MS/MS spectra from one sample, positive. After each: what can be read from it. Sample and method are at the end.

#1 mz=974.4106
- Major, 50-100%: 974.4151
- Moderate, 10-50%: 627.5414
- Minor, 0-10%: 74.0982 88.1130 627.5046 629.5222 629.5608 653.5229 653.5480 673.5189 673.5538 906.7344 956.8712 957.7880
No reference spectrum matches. No confident formula. Small ions: 88.1130 C5H14N+. Eluted at 627 s.

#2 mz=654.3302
- Major, 50-100%: 637.3050 [C33H51O8P2+ (NH3 lost)]
- Moderate, 10-50%: 581.2414 [C29H43O8P2+ (C4H11N lost)] 654.3328 [C33H54NO8P2+ (precursor)]
- Minor, 0-10%: 525.1812 [C25H35O8P2+]
Tentatively CC(C)(C)c1ccc(OP2(=O)OCC3(CO2)COP(=O)(Oc2ccc(C(C)(C)C)cc2C(C)(C)C)OC3)c(C(C)(C)C)c1 or a related isomer (C33H50O8P2, [M+NH4]+). Eluted at 1080 s.
Possible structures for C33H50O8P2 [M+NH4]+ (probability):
- CC(C)(C)c1ccc(OP2(=O)OCC3(CO2)COP(=O)(Oc2ccc(C(C)(C)C)cc2C(C)(C)C)OC3)c(C(C)(C)C)c1, p=0.37
- other, p=0.63

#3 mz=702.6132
- Major, 50-100%: 381.3517 [C28H45+]
- Moderate, 10-50%: 369.3497 702.6187 [C48H80NO2+ (precursor)]
- Minor, 0-10%: 297.2599
Likely SE 28:2/20:4, CCC=CCC=CCC=CCC=CCCCCCCC(=O)OC1CCC2(C)C(=CCC3C2CCC2(C)C(C(C)C=CC(C)C(C)C)CCC32)C1 or a close isomer (C48H76O2, [M+NH4]+). Eluted at 629 s.
Possible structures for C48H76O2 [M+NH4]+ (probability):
- SE 28:2/20:4, CCC=CCC=CCC=CCC=CCCCCCCC(=O)OC1CCC2(C)C(=CCC3C2CCC2(C)C(C(C)C=CC(C)C(C)C)CCC32)C1, p=0.73
- CCC=CCC=CCC=CCC=CCCCCCC(=O)OC1CCC2(C)C(=CCC3C2CCC2(C)C(C(C)C=CC(CC)C(C)C)CCC32)C1, p=0.03
- other, p=0.24

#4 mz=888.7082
- Major, 50-100%: 589.4794 601.5181 [C39H69O4+] 603.5352 [C39H71O4+] 615.4976 [C39H67O5+] 871.7419
- Moderate, 10-50%: 339.2863 543.4423 [C35H59O4+] 567.4359 571.4687 575.5008 577.5198 [C37H69O4+] 591.4958 [C37H67O5+] 787.5953 801.6671 [C53H87NO4+•]
The ion is C57H94NO6+. Likely class: Glycerolipids. Eluted at 570 s.

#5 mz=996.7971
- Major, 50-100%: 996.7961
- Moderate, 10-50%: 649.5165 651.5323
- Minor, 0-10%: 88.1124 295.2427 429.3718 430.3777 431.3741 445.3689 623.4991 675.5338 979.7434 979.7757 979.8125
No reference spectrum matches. No confident formula. Precursor loses NH3 to 979.7757. Small ions: 88.1124 C5H14N+. Eluted at 605 s.

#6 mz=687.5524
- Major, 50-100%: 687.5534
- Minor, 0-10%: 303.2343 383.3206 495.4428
The ion is C41H76NaO6+. Another ion of the same compound would help confirm this. Eluted at 532 s.

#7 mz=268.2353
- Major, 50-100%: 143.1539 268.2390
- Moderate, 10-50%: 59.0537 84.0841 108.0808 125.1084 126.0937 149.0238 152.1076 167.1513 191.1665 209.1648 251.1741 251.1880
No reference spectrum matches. No confident formula. Small ions: 143.1539 C8H19N2+. Eluted at 567 s.

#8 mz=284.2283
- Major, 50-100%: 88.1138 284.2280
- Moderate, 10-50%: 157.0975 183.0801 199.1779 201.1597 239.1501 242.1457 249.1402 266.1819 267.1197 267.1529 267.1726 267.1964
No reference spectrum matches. No confident formula. Eluted at 1071 s.

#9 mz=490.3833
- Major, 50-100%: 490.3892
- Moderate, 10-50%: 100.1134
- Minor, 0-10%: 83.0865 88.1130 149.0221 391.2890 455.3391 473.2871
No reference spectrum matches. No confident formula. Small ions: 88.1130 C5H14N+, 83.0865 C6H11+. Eluted at 984 s.

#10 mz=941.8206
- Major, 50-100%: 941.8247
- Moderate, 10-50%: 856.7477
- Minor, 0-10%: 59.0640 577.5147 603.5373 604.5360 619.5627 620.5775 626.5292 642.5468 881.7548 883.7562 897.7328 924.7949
Ion formula probably C59H109N2O6+. Another ion of the same compound would help confirm this. Eluted at 631 s.

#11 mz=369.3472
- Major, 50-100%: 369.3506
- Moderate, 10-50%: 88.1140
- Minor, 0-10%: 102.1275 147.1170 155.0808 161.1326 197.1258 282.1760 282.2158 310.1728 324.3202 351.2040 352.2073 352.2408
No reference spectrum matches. No confident formula. Small ions: 161.1326 C12H17+, 147.1170 C11H15+, 102.1275 C6H16N+. Eluted at 878 s.

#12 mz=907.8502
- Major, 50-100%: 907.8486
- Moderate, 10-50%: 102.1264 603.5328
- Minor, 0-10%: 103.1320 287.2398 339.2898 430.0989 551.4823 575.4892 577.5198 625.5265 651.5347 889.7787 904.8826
Ion formula probably C57H112NO6+. What was isolated is the M+1 isotope of that ion. Eluted at 620 s.

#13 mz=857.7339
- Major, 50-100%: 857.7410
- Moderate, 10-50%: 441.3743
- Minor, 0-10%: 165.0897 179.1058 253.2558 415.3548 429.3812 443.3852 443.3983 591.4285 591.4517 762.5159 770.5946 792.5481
Ion formula probably C58H97O4+. This scan alone may not settle the call. Eluted at 650 s.

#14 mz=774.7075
- Major, 50-100%: 369.3504 [C27H45+]
- Moderate, 10-50%: 184.0710 774.7109 [C53H92NO2+ (precursor)]
A weak lead: CE 26:4, C53H88O2, [M+NH4]+. Eluted at 684 s.

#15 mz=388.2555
- Major, 50-100%: 371.2283 [C16H35O9+ (NH3 lost)] 371.3156 388.2569 [C16H38NO9+ (precursor)]
- Moderate, 10-50%: 88.1137 101.0610 111.0446 [C6H7O2+] 129.0546 [C6H9O3+] 133.0853 [C6H13O3+] 147.0658 [C6H11O4+] 241.1789 [C14H25O3+] 259.1916 [C14H27O4+]
- Minor, 0-10%: 89.0604 [C4H9O2+] 102.1274 177.1117 [C8H17O4+]
Ion formula probably C16H38NO9+. Eluted at 725 s.

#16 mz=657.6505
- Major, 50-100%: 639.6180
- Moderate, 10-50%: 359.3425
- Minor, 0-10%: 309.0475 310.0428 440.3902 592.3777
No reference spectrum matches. Formula candidates: C40H85N2O4+ (56% of fragment height). Eluted at 555 s.

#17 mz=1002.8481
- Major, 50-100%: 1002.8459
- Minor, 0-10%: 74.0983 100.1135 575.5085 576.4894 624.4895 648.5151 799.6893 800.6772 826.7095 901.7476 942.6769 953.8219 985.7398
Ion formula probably C65H112NO6+. Eluted at 603 s.

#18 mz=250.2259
- Major, 50-100%: 250.2275 [C15H28N3+ (precursor)]
- Moderate, 10-50%: 59.0640 88.1128 [C5H14N+] 124.0866 [C6H10N3+] 166.1339 [C9H16N3+ (C6H12 lost)] 208.1807 [C12H22N3+ (C3H6 lost)] 215.1276
- Minor, 0-10%: 116.1436 [C7H18N+] 123.0801 [C6H9N3+•] 166.0956 167.1540 [C10H19N2+ (C5H9N lost)] 208.1425 233.0985 233.2109
Likely formula C15H27N3 ([M+H]+, ion C15H28N3+). Eluted at 1028 s.

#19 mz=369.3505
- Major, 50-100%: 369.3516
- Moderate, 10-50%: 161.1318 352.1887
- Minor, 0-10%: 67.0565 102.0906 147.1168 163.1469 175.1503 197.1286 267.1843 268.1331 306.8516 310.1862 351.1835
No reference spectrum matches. No confident formula. Small ions: 147.1168 C11H15+. Eluted at 1082 s.

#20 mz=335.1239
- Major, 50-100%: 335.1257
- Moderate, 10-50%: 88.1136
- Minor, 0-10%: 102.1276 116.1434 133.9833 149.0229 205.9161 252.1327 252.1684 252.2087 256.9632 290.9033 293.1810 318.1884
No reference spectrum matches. No confident formula. Small ions: 116.1434 C7H18N+, 102.1276 C6H16N+. Eluted at 946 s.

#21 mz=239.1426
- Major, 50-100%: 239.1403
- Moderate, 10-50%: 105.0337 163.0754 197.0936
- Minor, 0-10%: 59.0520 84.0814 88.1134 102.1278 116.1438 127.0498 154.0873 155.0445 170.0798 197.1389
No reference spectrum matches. No confident formula. Small ions: 116.1438 C7H18N+, 102.1278 C6H16N+. Eluted at 780 s.

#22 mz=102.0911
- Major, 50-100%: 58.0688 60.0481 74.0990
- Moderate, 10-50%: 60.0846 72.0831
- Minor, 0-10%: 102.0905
Ion formula probably C5H12NO+. Eluted at 677 s.

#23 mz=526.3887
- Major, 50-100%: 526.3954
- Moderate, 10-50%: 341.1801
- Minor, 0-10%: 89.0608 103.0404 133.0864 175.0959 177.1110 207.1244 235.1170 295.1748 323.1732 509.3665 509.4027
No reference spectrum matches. No confident formula. Small ions: 133.0864 C6H13O3+, 89.0608 C4H9O2+. Eluted at 923 s.

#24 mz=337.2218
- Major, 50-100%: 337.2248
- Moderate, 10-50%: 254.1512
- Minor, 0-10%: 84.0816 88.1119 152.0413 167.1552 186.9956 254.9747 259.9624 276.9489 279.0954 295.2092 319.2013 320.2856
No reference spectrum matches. No confident formula. Small ions: 167.1552 C10H19N2+, 88.1119 C5H14N+, 84.0816 C5H10N+. Eluted at 745 s.

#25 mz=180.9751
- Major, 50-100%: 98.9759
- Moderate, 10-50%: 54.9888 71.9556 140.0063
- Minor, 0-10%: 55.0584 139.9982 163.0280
Likely inorganic or metal-containing ion. Eluted at 649 s.

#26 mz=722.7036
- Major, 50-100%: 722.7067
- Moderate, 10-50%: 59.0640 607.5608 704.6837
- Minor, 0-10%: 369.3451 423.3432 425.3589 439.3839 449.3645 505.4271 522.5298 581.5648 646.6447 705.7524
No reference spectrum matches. No confident formula. Eluted at 543 s.

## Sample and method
Organism or sample type: Homo sapiens
Sample: method: positive mode; clinical group: Sudden Infant Death Syndrome; material: postmortem serum
Study: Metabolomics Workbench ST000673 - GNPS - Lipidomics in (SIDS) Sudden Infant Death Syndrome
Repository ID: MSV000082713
